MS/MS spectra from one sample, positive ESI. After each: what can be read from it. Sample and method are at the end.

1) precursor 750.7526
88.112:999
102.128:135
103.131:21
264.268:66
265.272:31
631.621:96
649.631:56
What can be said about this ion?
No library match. Formula: undetermined. Retention time: 534 s. CE 21.

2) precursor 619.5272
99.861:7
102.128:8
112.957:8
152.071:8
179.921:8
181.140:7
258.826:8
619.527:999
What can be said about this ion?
Composition C37H72NaO5+; not identified further. Another ion of the same compound would help confirm this. Retention time: 537 s. CE 21.

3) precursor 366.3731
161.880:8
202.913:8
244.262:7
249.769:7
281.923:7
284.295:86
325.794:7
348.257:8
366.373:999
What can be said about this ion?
Ion formula probably C24H48NO+. Estimated probability 0.80. Retention time: 537 s. CE 21.
Peak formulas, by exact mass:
- 366.373 precursor
- 284.295 C18H38NO+ loss of C6H10
Ranked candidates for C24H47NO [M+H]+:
- N-cyclohexyloctadecanamide, CCCCCCCCCCCCCCCCCC(=O)NC1CCCCC1, p=12%
- not listed, p=88%

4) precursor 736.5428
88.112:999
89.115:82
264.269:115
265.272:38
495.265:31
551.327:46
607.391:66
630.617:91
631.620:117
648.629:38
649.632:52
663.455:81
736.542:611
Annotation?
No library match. Candidate ion formulas, none certain: C46H75NO4P+ 0.34. The spectrum may be mixed. Retention time: 534 s. CE 21.

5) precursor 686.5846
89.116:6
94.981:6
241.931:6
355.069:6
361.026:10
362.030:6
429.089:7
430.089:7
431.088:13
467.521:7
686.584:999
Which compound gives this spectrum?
Ion formula probably C42H81KNO3+. Another ion of the same compound would help confirm this. Retention time: 534 s. CE 21.

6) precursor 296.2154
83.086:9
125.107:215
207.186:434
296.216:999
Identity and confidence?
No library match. Candidate ion formulas, none certain: C16H30N3S+ 0.79. If C16H30N3S+: assigned ions: 207.186 C13H23N2+, 125.107 C7H13N2+. Retention time: 536 s. CE 21.

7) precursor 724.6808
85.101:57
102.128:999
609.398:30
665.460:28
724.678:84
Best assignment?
Ion formula probably C45H90NO5+. Estimated probability 0.70. Retention time: 541 s. CE 21.
Peak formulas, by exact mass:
- 724.678 precursor
- 85.101 C6H13+

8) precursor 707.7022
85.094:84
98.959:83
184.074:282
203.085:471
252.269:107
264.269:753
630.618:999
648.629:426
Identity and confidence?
Tentatively the lipid Cer 45:2;O2 (C45H87NO3, [M+NH4]+). Estimated probability 0.53. Retention time: 534 s. CE 21.
Peak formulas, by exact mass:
- 648.629 C42H82NO3+ loss of C3H9N
- 630.618 C42H80NO2+ loss of C3H11NO
- 264.269 C18H34N+
- 252.269 C17H34N+

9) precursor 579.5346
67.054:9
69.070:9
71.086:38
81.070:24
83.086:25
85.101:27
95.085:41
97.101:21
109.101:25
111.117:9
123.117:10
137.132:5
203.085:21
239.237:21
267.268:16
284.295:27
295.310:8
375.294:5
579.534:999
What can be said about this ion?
Ion formula probably C37H71O4+. Estimated probability 0.59. Retention time: 537 s. CE 21.
Peak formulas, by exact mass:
- 579.534 precursor
- 267.268 C18H35O+
- 239.237 C16H31O+
- 137.132 C10H17+
- 123.117 C9H15+
- 111.117 C8H15+
- 109.101 C8H13+
- 97.101 C7H13+
- 95.085 C7H11+
- 85.101 C6H13+
- 83.086 C6H11+
- 81.070 C6H9+
- 71.086 C5H11+
- 69.070 C5H9+
- 67.054 C5H7+

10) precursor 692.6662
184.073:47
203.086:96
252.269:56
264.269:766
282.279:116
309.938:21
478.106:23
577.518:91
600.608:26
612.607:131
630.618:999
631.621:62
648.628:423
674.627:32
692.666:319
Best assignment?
Likely inorganic or metal-containing ion. Estimated probability 0.80. Retention time: 534 s. CE 21.

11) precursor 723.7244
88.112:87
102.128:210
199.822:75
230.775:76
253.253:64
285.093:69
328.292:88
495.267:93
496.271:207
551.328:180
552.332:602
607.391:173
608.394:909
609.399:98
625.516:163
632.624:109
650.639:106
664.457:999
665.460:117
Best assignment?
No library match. Formula: undetermined. The spectrum may be mixed. Retention time: 536 s. CE 21.

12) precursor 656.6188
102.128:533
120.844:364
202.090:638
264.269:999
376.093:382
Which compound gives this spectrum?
Ion formula probably C40H82NO5+. Estimated probability 0.52. Retention time: 537 s. CE 21.
Peak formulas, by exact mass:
- 264.269 C18H34N+
- 102.128 C6H16N+

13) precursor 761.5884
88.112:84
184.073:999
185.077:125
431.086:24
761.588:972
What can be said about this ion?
Likely the lipid PC 34:1 (C42H82NO8P, [M+H]+). The selected precursor is its M+1 isotope peak. Estimated probability 0.87. Retention time: 540 s. CE 21.

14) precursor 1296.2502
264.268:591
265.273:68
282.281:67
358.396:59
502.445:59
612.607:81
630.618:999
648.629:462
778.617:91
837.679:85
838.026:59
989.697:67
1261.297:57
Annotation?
Ion formula probably C84H163N2O6+. This spectrum alone may not be enough to confirm it. Much of the strong signal is not assigned to this ion. Retention time: 535 s. CE 21.

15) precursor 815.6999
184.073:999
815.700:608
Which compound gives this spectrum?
Ion C47H96N2O6P+, likely [M+H]+ of C47H95N2O6P; structure open. Likely class: Sphingolipids. Estimated probability 0.89. Retention time: 536 s. CE 21.
Peak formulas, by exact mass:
- 815.700 precursor
- 184.073 C5H15NO4P+

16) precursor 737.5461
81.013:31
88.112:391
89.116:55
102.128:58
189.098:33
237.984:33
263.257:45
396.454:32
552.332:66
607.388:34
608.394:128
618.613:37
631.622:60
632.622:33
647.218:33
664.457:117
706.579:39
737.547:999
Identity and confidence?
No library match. Candidate ion formulas, none certain: C45H73N2O6+ 0.08. Retention time: 538 s. CE 21.

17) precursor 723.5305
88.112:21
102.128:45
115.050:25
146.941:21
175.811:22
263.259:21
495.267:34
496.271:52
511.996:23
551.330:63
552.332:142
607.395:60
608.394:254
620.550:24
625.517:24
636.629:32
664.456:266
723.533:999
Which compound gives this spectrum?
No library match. Formula: undetermined. Neutral losses: C3H9N to 664.456. Retention time: 538 s. CE 21.

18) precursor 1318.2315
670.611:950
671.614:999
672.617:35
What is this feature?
Ion formula probably C84H162N2NaO6+. Another ion of the same compound would help confirm this. Much of the strong signal is not assigned to this ion. Retention time: 535 s. CE 21.

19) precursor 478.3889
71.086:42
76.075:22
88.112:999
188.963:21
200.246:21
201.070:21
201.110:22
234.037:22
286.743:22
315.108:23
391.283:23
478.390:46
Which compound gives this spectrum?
Ion formula probably C29H52NO4+. Estimated probability 0.78. Retention time: 539 s. CE 21.
Peak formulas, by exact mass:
- 478.390 precursor
- 88.112 C5H14N+
- 71.086 C5H11+

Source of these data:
Organism or sample type: Homo sapiens; human cytomegalovirus
Mass spectrometer: Thermo Orbitrap Exploris 240
Run details: time: 72 hours post infection; method: positive mode, reversed phase C18; treatment: HCMV infection with vehicle (water); strain: primary human foreskin fibroblasts (HFF); material: cultured primary fibroblast cells; sample source: Primary human fibroblast cells (HFF)
Project: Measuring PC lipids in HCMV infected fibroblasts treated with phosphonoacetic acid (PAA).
